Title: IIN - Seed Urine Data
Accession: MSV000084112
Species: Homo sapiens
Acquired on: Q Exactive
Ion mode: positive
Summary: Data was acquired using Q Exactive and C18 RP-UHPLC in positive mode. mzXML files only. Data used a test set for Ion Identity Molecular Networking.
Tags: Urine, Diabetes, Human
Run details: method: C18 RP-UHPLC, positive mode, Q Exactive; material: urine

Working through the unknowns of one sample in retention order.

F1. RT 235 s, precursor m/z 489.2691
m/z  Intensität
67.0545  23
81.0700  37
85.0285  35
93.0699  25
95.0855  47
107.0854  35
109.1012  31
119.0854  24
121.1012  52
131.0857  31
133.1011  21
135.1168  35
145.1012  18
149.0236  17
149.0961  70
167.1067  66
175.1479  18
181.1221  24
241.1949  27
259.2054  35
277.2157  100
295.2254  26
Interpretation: Ion C24H41O10+, likely [M+H]+ of C24H40O10; structure open.

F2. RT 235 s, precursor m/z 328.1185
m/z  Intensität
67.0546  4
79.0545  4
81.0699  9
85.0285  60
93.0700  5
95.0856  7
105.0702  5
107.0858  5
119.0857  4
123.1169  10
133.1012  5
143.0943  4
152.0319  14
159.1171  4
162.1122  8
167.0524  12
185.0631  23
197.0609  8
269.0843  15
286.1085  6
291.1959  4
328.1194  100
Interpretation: Precursor loses C2H2O to 286.1085. Ion C13H23NNaO5S+, likely [M+Na]+ of C13H23NO5S; structure open. Another ion of the same compound would help confirm this.

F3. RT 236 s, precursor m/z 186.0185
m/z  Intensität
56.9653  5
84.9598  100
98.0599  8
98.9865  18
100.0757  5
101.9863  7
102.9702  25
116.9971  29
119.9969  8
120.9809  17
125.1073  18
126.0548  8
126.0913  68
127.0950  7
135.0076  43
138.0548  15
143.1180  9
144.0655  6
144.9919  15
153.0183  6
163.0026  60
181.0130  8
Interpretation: Not annotated.

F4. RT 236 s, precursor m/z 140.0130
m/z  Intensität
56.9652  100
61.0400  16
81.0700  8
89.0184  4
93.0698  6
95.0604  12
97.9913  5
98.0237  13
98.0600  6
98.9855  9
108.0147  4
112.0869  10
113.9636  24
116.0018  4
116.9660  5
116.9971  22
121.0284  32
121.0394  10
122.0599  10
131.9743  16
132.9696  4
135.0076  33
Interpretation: Unassigned.

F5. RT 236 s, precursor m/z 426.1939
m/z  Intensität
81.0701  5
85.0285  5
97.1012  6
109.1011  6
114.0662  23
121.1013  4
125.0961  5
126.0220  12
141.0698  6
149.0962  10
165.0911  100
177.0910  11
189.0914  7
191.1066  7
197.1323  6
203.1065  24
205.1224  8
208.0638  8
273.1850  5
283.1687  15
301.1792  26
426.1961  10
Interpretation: Ion C21H32NO6S+, likely [M+H]+ of C21H31NO6S; structure open.

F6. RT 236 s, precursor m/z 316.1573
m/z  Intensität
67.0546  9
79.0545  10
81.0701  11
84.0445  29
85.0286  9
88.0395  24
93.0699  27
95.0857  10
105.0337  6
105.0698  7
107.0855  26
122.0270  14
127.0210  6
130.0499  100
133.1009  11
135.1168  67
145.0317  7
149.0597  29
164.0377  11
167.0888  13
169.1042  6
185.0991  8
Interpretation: Ion C15H26NO4S+, likely [M+H]+ of C15H25NO4S; structure open. This scan alone may not settle the call.

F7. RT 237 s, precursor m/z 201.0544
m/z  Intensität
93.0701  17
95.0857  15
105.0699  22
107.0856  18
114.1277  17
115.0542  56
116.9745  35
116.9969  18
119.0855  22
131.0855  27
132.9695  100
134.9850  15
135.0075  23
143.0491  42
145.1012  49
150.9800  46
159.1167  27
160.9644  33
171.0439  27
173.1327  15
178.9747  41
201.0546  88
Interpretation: Precursor loses CH2O to 171.0439, C3H2O3 to 115.0542. Best ion formula, uncertain: C12H9O3+. Some main peaks are unassigned, so the spectrum may be mixed.

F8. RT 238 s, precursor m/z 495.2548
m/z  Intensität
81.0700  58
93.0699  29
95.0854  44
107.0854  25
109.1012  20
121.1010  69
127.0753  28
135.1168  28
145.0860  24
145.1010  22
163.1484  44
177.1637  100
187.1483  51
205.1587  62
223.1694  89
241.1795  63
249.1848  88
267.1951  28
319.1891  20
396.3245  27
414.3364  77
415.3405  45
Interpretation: Low-mass fragments fit 163.1484 C12H19+, 121.1010 C9H13+, 81.0700 C6H9+. Candidate ion formulas, none certain: C21H39N2O11+, score 0.20.

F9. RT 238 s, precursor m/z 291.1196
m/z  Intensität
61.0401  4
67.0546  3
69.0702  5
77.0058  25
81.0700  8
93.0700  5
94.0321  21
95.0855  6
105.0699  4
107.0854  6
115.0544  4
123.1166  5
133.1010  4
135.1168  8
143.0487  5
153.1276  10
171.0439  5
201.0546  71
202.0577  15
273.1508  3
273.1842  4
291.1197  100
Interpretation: Best ion formula, uncertain: C14H20NaO5+. Another ion of the same compound would help confirm this.

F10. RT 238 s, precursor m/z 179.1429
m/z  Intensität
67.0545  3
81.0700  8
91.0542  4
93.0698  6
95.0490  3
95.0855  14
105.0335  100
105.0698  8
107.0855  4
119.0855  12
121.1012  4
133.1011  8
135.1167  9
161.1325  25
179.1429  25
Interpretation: Precursor loses H2O to 161.1325. The ion is C12H19O+. Some main peaks are unassigned, so the spectrum may be mixed.

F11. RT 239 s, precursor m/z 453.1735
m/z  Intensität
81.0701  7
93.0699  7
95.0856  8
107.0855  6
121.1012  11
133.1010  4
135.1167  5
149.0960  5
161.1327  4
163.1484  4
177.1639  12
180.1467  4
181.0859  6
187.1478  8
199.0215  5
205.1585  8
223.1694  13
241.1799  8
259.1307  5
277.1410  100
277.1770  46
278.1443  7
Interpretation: Precursor loses C6H8O6 to 277.1410. Best ion formula, uncertain: C22H29O10+. This scan alone may not settle the call.

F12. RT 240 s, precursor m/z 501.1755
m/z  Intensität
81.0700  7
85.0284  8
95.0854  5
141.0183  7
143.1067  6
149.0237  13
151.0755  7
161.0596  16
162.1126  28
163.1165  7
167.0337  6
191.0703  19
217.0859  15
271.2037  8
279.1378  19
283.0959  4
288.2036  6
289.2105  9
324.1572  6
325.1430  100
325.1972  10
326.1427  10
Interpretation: Precursor loses C6H8O6 to 325.1430. Ion C26H29O10+, likely [M+H]+ of C26H28O10; structure open.

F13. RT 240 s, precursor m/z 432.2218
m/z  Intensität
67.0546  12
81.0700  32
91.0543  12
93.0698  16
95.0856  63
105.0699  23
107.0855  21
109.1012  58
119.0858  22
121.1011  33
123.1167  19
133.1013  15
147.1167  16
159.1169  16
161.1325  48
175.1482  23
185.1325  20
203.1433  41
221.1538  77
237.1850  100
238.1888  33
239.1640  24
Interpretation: Ion C20H34NO9+, likely [M+NH4]+ of C20H30O9; structure open.

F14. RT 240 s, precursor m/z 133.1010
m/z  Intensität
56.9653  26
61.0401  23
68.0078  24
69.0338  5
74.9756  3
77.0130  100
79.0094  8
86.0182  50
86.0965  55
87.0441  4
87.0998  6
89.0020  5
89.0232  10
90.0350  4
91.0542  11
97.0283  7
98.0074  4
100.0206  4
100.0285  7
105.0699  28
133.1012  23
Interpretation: Precursor loses C2H4 to 105.0699, C3H6 to 91.0542. Low-mass fragments fit 105.0699 C8H9+, 91.0542 C7H7+.

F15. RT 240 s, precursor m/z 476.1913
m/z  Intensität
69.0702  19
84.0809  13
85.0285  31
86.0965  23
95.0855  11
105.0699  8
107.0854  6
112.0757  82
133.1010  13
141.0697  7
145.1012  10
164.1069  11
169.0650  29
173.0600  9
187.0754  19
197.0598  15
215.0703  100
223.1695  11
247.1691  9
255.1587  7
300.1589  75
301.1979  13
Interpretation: Precursor loses C6H8O6 to 300.1589. Ion C24H30NO9+, likely [M+H]+ of C24H29NO9; structure open.
